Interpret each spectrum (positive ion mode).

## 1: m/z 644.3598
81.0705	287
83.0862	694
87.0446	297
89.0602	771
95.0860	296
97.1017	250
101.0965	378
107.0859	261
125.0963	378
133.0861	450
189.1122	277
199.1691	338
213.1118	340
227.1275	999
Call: Fragments with one fitting formula: 125.0963 C8H13O+, 107.0859 C8H11+, 101.0965 C6H13O+, 97.1017 C7H13+, 95.0860 C7H11+, 89.0602 C4H9O2+, 87.0446 C4H7O2+, 83.0862 C6H11+, 81.0705 C6H9+. No formula scored well. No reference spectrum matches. RT 300 s.

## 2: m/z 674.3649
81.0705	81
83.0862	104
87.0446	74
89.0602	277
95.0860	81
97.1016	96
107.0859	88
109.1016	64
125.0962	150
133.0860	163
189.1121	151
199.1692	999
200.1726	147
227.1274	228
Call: Fragments with one fitting formula: 125.0962 C8H13O+, 109.1016 C8H13+, 107.0859 C8H11+, 97.1016 C7H13+, 95.0860 C7H11+, 89.0602 C4H9O2+, 87.0446 C4H7O2+, 83.0862 C6H11+, 81.0705 C6H9+. No formula scored well. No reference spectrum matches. RT 300 s.

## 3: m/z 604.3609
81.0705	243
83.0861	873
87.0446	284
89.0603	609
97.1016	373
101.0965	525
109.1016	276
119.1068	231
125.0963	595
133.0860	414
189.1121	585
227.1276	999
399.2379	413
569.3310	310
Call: Candidate ion formulas, none certain: C30H55NO9P+ 0.58. If right, neutral C30H54NO9P, [M+H]+. Assuming C30H55NO9P+: peaks explained: 227.1276 C12H19O4+, 189.1121 C9H17O4+, 125.0963 C8H13O+, 119.1068 C6H15O2+, 109.1016 C8H13+, 101.0965 C6H13O+, 97.1016 C7H13+, 89.0603 C4H9O2+, 87.0446 C4H7O2+, 83.0861 C6H11+, 81.0705 C6H9+. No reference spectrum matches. RT 300 s.

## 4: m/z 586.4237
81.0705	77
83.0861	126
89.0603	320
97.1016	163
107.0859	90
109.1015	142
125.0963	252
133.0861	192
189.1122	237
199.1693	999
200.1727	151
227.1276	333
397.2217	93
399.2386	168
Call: Best ion formula, uncertain: C29H61O11+. The selected precursor is its M+1 isotope peak. Confidence 0.58. RT 302 s.

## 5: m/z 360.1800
81.0705	67 C6H9+
83.0861	120 C6H11+
88.0399	75
89.0604	45
95.0860	78 C7H11+
105.0338	109 C7H5O+
106.0502	592
107.0859	53 C8H11+
109.1015	57 C8H13+
115.0756	132 C6H11O2+
121.1013	59 C9H13+
125.0962	56 C8H13O+
149.0597	999 C9H9O2+
150.0631	128
Call: Best ion formula, uncertain: C20H26NO5+. A better scan would help confirm this. Confidence 0.67. RT 302 s.

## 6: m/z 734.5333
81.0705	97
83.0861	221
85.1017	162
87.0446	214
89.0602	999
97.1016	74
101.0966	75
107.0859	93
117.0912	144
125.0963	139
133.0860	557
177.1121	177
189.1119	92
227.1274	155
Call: Candidate ion formulas, none certain: C39H77NO9P+ 0.77. If right, neutral C39H76NO9P, [M+H]+. Assuming C39H77NO9P+: main product ions: 227.1274 C12H19O4+, 189.1119 C9H17O4+, 125.0963 C8H13O+, 117.0912 C6H13O2+, 107.0859 C8H11+, 101.0966 C6H13O+, 97.1016 C7H13+, 87.0446 C4H7O2+, 85.1017 C6H13+, 83.0861 C6H11+, 81.0705 C6H9+. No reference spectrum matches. RT 302 s.

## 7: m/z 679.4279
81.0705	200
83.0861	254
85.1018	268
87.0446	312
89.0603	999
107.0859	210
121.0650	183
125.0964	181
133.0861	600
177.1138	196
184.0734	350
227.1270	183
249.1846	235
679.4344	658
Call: Fragments with one fitting formula: 125.0964 C8H13O+, 121.0650 C8H9O+, 107.0859 C8H11+, 89.0603 C4H9O2+, 87.0446 C4H7O2+, 85.1018 C6H13+, 83.0861 C6H11+, 81.0705 C6H9+. No formula scored well. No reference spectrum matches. RT 303 s.

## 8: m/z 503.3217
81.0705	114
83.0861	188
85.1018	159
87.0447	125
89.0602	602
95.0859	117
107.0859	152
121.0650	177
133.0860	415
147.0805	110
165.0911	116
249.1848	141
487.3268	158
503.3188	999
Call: Candidate ion formulas, none certain: C26H47O9+ 0.71. If right, neutral C26H46O9, [M+H]+. Assuming C26H47O9+: fragments: 249.1848 C16H25O2+, 165.0911 C10H13O2+, 147.0805 C10H11O+, 121.0650 C8H9O+, 107.0859 C8H11+, 95.0859 C7H11+, 89.0602 C4H9O2+, 87.0447 C4H7O2+, 85.1018 C6H13+, 83.0861 C6H11+, 81.0705 C6H9+. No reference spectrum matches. RT 303 s.

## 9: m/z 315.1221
105.0338	195 C7H5O+
149.0597	999 C9H9O2+
150.0629	117
Call: Likely Diethylene glycol dibenzoate, O=C(OCCOCCOC(=O)c1ccccc1)c1ccccc1 or a close isomer (C18H18O5, [M+H]+). Confidence 0.89. RT 303 s.
Chance of each structure for C18H18O5 [M+H]+: Diethylene glycol dibenzoate, O=C(OCCOCCOC(=O)c1ccccc1)c1ccccc1 (0.42) | other (0.58)

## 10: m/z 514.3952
83.0861	65 C6H11+
85.1018	184 C6H13+
87.0446	67 C4H7O2+
89.0603	999 C4H9O2+
90.0635	46
117.0913	60 C6H13O2+
127.1483	38
133.0860	530
137.1325	42 C10H17+
177.1121	171 C8H17O4+
215.2005	76 C13H27O2+
259.2267	51 C15H31O3+
371.2274	56 C16H35O9+
497.3688	90 C25H53O9+
Call: Tentatively CCCCCCCCCOCCOCCOCCOCCOCCOCCOCCOCCO (C25H52O9, [M+NH4]+). Likely class: Organooxygen compounds. Confidence 0.63. RT 303 s.
Chance of each structure for C25H52O9 [M+NH4]+: CCCCCCCCCOCCOCCOCCOCCOCCOCCOCCOCCO (0.63) | other (0.37)

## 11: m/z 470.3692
85.1017	191 C6H13+
87.0446	50 C4H7O2+
89.0602	999 C4H9O2+
90.0635	52
117.0913	47 C6H13O2+
127.1483	44 C9H19+
133.0860	528
134.0894	45
177.1121	179 C8H17O4+
215.2005	82 C13H27O2+
259.2265	55
327.2003	83
453.3405	203
454.3435	60
Call: Tentatively CCCCCCCCCOCCOCCOCCOCCOCCOCCOCCO (C23H48O8, [M+NH4]+). Likely class: Organooxygen compounds. Confidence 0.61. RT 304 s.
Chance of each structure for C23H48O8 [M+NH4]+: CCCCCCCCCOCCOCCOCCOCCOCCOCCOCCO (0.61) | other (0.39)

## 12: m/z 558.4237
83.0861	52 C6H11+
85.1018	178 C6H13+
87.0446	104 C4H7O2+
89.0602	999 C4H9O2+
90.0635	47
117.0913	60 C6H13O2+
125.0962	42 C8H13O+
133.0860	576
171.1742	41 C11H23O+
177.1121	178 C8H17O4+
215.2005	80 C13H27O2+
221.1378	41 C10H21O5+
259.2267	54 C15H31O3+
541.3963	62 C27H57O10+
Call: Tentatively CCCCCCCCCOCCOCCOCCOCCOCCOCCOCCOCCOCCO (C27H56O10, [M+NH4]+). Likely class: Organooxygen compounds. Confidence 0.68. RT 304 s.
Chance of each structure for C27H56O10 [M+NH4]+: CCCCCCCCCOCCOCCOCCOCCOCCOCCOCCOCCOCCO (0.68) | other (0.32)

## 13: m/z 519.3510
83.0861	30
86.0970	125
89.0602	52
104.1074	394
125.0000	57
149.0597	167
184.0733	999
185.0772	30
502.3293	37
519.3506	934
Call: Fragments with one fitting formula: 104.1074 C5H14NO+, 89.0602 C4H9O2+, 86.0970 C5H12N+. No formula scored well. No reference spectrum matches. RT 304 s.

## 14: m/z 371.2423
83.0861	274 C6H11+
89.0602	267 C4H9O2+
93.0704	174 C7H9+
97.1016	815 C7H13+
107.0859	260 C8H11+
109.1015	318 C8H13+
121.0650	211 C8H9O+
125.0963	999 C8H13O+
127.1118	613 C8H15O+
189.1121	740 C9H17O4+
227.1277	286 C12H19O4+
268.2631	252
271.1536	282 C14H23O5+
371.2424	938 C20H35O6+ precursor
Call: Likely formula C20H34O6 ([M+H]+, ion C20H35O6+). Confidence 0.80. RT 305 s.

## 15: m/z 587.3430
83.0861	275 C6H11+
89.0602	364 C4H9O2+
97.1016	503 C7H13+
107.0859	193 C8H11+
109.1015	377 C8H13+
125.0962	733 C8H13O+
133.0860	219
189.1120	683 C9H17O4+
199.1683	321
227.1276	999 C12H19O4+
397.2214	265 C21H33O7+
399.2377	502 C21H35O7+
415.2319	214 C21H35O8+
569.3314	204 C30H49O10+
Call: Best ion formula, uncertain: C30H51O11+. RT 305 s.

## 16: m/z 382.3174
81.0705	107 C6H9+
83.0860	71 C6H11+
85.1017	205 C6H13+
89.0602	999 C4H9O2+
95.0861	120 C7H11+
107.0859	69 C8H11+
109.1014	90 C8H13+
121.1013	63 C9H13+
133.0860	567
177.1122	125 C8H17O4+
215.2007	60
239.1489	215 C10H23O6+
365.2904	322 C19H41O6+
366.2961	106
Call: Tentatively 3,6,9,12,15-Pentaoxatetracosan-1-ol, CCCCCCCCCOCCOCCOCCOCCOCCO or a related isomer (C19H40O6, [M+NH4]+). Likely class: Organooxygen compounds. Confidence 0.51. RT 305 s.
Chance of each structure for C19H40O6 [M+NH4]+: 3,6,9,12,15-Pentaoxatetracosan-1-ol, CCCCCCCCCOCCOCCOCCOCCOCCO (0.32) | other (0.68)

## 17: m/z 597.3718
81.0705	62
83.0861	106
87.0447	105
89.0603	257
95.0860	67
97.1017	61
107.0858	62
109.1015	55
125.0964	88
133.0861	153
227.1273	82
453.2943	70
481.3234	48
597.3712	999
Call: Fragments with one fitting formula: 125.0964 C8H13O+, 109.1015 C8H13+, 107.0858 C8H11+, 97.1017 C7H13+, 95.0860 C7H11+, 89.0603 C4H9O2+, 87.0447 C4H7O2+, 83.0861 C6H11+, 81.0705 C6H9+. No formula scored well. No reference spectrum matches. RT 306 s.

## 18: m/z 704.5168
83.0861	39
85.1017	197 C6H13+
87.0446	129 C4H7O2+
89.0602	999 C4H9O2+
90.0635	49
117.0912	57 C6H13O2+
131.0704	43 C6H11O3+
133.0860	618
134.0893	42
141.1637	40
177.1121	195 C8H17O4+
221.1382	43 C10H21O5+
Call: Tentatively CCCCCCCCCCOCCOCCOCCOCCOCCOCCOCCOCCOCCOCCOCCOCCO or a related isomer (C34H70O13, [M+NH4]+). Likely class: Organooxygen compounds. Confidence 0.54. RT 309 s.
Chance of each structure for C34H70O13 [M+NH4]+: CCCCCCCCCCOCCOCCOCCOCCOCCOCCOCCOCCOCCOCCOCCOCCO (0.54) | other (0.46)

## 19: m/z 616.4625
83.0861	37
85.1017	186 C6H13+
87.0446	92 C4H7O2+
89.0602	999 C4H9O2+
90.0634	45
117.0912	45 C6H13O2+
131.0703	33
133.0860	653
134.0893	48
141.1637	36
177.1120	193 C8H17O4+
221.1382	41 C10H21O5+
459.2794	54 C20H43O11+
599.4359	36
Call: Tentatively CCCCCCCCCCOCCOCCOCCOCCOCCOCCOCCOCCOCCOCCO or a related isomer (C30H62O11, [M+NH4]+). Likely class: Organooxygen compounds. Confidence 0.60. RT 310 s.
Chance of each structure for C30H62O11 [M+NH4]+: CCCCCCCCCCOCCOCCOCCOCCOCCOCCOCCOCCOCCOCCO (0.60) | other (0.40)

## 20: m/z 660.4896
85.1017	184 C6H13+
87.0446	109 C4H7O2+
89.0602	999 C4H9O2+
90.0635	46
117.0913	53 C6H13O2+
131.0704	39
133.0860	633
134.0893	39
141.1637	38
177.1121	210 C8H17O4+
221.1382	46 C10H21O5+
503.3056	37
Call: Tentatively CCCCCCCCCCOCCOCCOCCOCCOCCOCCOCCOCCOCCOCCOCCO or a related isomer (C32H66O12, [M+NH4]+). Likely class: Organooxygen compounds. Confidence 0.59. RT 310 s.
Chance of each structure for C32H66O12 [M+NH4]+: CCCCCCCCCCOCCOCCOCCOCCOCCOCCOCCOCCOCCOCCOCCO (0.59) | other (0.41)

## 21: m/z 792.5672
83.0861	31
85.1017	175 C6H13+
87.0446	168 C4H7O2+
89.0602	999 C4H9O2+
90.0635	42
117.0912	74 C6H13O2+
131.0704	52 C6H11O3+
133.0860	579
134.0894	37
141.1637	44 C10H21+
175.0965	30
177.1121	176 C8H17O4+
221.1381	43 C10H21O5+
Call: Tentatively CCCCCCCCCCOCCOCCOCCOCCOCCOCCOCCOCCOCCOCCOCCOCCOCCOCCO or a related isomer (C38H78O15, [M+NH4]+). Likely class: Organooxygen compounds. Confidence 0.69. RT 310 s.
Chance of each structure for C38H78O15 [M+NH4]+: CCCCCCCCCCOCCOCCOCCOCCOCCOCCOCCOCCOCCOCCOCCOCCOCCOCCO (0.69) | other (0.31)

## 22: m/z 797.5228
81.0705	7 C6H9+
83.0861	15 C6H11+
87.0445	14 C4H7O2+
89.0602	18 C4H9O2+
95.0859	7 C7H11+
97.1016	6 C7H13+
101.0968	6 C6H13O+
107.0858	7 C8H11+
109.1016	6 C8H13+
125.0963	10 C8H13O+
133.0858	10
227.1272	15 C12H19O4+
717.4042	6
797.5231	999 C38H78NaO15+ precursor
Call: Tentatively CCCCCCCCCCOCCOCCOCCOCCOCCOCCOCCOCCOCCOCCOCCOCCOCCOCCO or a related isomer (C38H78O15, [M+Na]+). Likely class: Organooxygen compounds. Another ion of the same compound would help confirm this. Confidence 0.65. RT 311 s.

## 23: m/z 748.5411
85.1017	170 C6H13+
87.0446	145 C4H7O2+
89.0602	999 C4H9O2+
90.0634	46
117.0912	68 C6H13O2+
131.0704	48 C6H11O3+
133.0860	613
134.0893	38
141.1637	40
175.0964	32
177.1121	179 C8H17O4+
221.1381	48 C10H21O5+
748.5402	30 C36H78NO14+ precursor
Call: Tentatively CCCCCCCCCCOCCOCCOCCOCCOCCOCCOCCOCCOCCOCCOCCOCCOCCO or a related isomer (C36H74O14, [M+NH4]+). Likely class: Organooxygen compounds. Confidence 0.58. RT 311 s.
Chance of each structure for C36H74O14 [M+NH4]+: CCCCCCCCCCOCCOCCOCCOCCOCCOCCOCCOCCOCCOCCOCCOCCOCCO (0.58) | other (0.42)

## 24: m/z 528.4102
85.1017	172 C6H13+
87.0446	68 C4H7O2+
89.0602	999 C4H9O2+
90.0635	46
133.0860	666
134.0893	47
177.1121	204 C8H17O4+
221.1383	38
283.1750	36
371.2273	145 C16H35O9+
511.3845	59 C26H55O9+
Call: Tentatively CCCCCCCCCCOCCOCCOCCOCCOCCOCCOCCOCCO or a related isomer (C26H54O9, [M+NH4]+). Likely class: Organooxygen compounds. Confidence 0.57. RT 311 s.
Chance of each structure for C26H54O9 [M+NH4]+: CCCCCCCCCCOCCOCCOCCOCCOCCOCCOCCOCCO (0.57) | other (0.43)

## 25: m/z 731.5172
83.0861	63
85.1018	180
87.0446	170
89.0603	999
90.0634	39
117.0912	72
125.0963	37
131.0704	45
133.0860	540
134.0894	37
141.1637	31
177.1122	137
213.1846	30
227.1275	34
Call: Fragments with one fitting formula: 117.0912 C6H13O2+, 89.0603 C4H9O2+, 87.0446 C4H7O2+, 85.1018 C6H13+, 83.0861 C6H11+. No formula scored well. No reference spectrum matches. RT 311 s.

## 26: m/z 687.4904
83.0861	39
85.1017	170 C6H13+
87.0446	140 C4H7O2+
89.0602	999 C4H9O2+
90.0635	42
117.0912	62 C6H13O2+
131.0704	38
133.0860	554
134.0893	38
141.1637	34
177.1121	142 C8H17O4+
Call: Tentatively CCCCCCCCCCOCCOCCOCCOCCOCCOCCOCCOCCOCCOCCOCCOCCO or a related isomer (C34H70O13, [M+H]+). Confidence 0.69. RT 312 s.
Chance of each structure for C34H70O13 [M+H]+: CCCCCCCCCCOCCOCCOCCOCCOCCOCCOCCOCCOCCOCCOCCOCCO (0.69) | other (0.31)

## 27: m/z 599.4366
85.1017	176 C6H13+
87.0446	107 C4H7O2+
89.0602	999 C4H9O2+
90.0635	45
117.0913	42 C6H13O2+
133.0860	561
134.0894	38
141.1637	31
177.1121	148 C8H17O4+
213.1847	45 C13H25O2+
Call: Tentatively CCCCCCCCCCOCCOCCOCCOCCOCCOCCOCCOCCOCCOCCO or a related isomer (C30H62O11, [M+H]+). Likely class: Organooxygen compounds. Confidence 0.58. RT 313 s.
Chance of each structure for C30H62O11 [M+H]+: CCCCCCCCCCOCCOCCOCCOCCOCCOCCOCCOCCOCCOCCO (0.58) | CCCCCCC(CCC)OCCOCCOCCOCCOCCOCCOCCOCCOCCOCCO (0.03) | other (0.39)

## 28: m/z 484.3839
83.0861	56 C6H11+
85.1017	162 C6H13+
87.0446	35
89.0602	999 C4H9O2+
90.0634	53
101.0964	44 C6H13O+
133.0860	696
134.0892	49
177.1120	180 C8H17O4+
221.1383	34
327.2009	226 C14H31O8+
328.2042	41
467.3572	81 C24H51O8+
468.3611	32
Call: Tentatively CCCCCCCCCCOCCOCCOCCOCCOCCOCCOCCO or a related isomer (C24H50O8, [M+NH4]+). Likely class: Organooxygen compounds. Confidence 0.50. RT 314 s.
Chance of each structure for C24H50O8 [M+NH4]+: CCCCCCCCCCOCCOCCOCCOCCOCCOCCOCCO (0.50) | other (0.50)

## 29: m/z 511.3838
85.1017	158 C6H13+
87.0446	62 C4H7O2+
89.0602	999 C4H9O2+
90.0635	47
133.0860	547
134.0893	44
177.1121	131 C8H17O4+
327.2010	32
Call: Tentatively CCCCCCCCCCOCCOCCOCCOCCOCCOCCOCCOCCO or a related isomer (C26H54O9, [M+H]+). Likely class: Organooxygen compounds. Confidence 0.60. RT 314 s.
Chance of each structure for C26H54O9 [M+H]+: CCCCCCCCCCOCCOCCOCCOCCOCCOCCOCCOCCO (0.60) | other (0.40)

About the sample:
Listed for the study as a whole: Homo sapiens, environmental samples
MS platform: Orbitrap (Q-Exactive)
Study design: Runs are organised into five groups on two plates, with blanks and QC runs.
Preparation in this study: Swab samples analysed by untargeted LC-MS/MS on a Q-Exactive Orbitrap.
Run details: material: swab
